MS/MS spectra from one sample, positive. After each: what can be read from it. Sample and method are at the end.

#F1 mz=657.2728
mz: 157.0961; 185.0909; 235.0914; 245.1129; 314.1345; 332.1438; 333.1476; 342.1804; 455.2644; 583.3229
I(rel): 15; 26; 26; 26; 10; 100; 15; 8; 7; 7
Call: Likely formula C27H40N6O13 ([M+H]+, ion C27H41N6O13+). RT 5.3 min.
Assigned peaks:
  m/z 455.2644 C25H35N4O4+
  m/z 342.1804 C19H24N3O3+
  m/z 332.1438 C13H22N3O7+
  m/z 235.0914 C8H15N2O6+
  m/z 185.0909 C8H13N2O3+
  m/z 157.0961 C7H13N2O2+

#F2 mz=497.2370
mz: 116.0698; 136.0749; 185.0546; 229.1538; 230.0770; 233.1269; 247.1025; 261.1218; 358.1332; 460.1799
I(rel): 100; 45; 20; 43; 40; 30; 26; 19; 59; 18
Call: Fragments with one fitting formula: 136.0749 C8H10NO+, 116.0698 C5H10NO2+. Often a marker: 136.0749 (tyrosine immonium); isomers are possible. No confident formula. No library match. RT 5.2 min.

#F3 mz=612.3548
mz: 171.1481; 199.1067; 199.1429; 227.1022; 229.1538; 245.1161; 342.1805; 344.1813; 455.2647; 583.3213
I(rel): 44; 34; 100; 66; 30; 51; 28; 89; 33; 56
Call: No confident formula. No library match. RT 5.2 min.

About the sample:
Species: Staphylococcus aureus
Acquired on: maXis
Preparation in this study: Supernatant freeze-dried, extracted with methanol-water (4:1); UPLC C18 Kinetex 1.7 um 50x2.1 mm, maXis Q-TOF, ESI positive.
Treatment: monoculture
Extract: methanol-water (4:1)
Time: day 9
Strain: JE2
Medium: BHI broth, anaerobic
Material: culture supernatant
Study: C.acnes and S.aureus BHI coculture
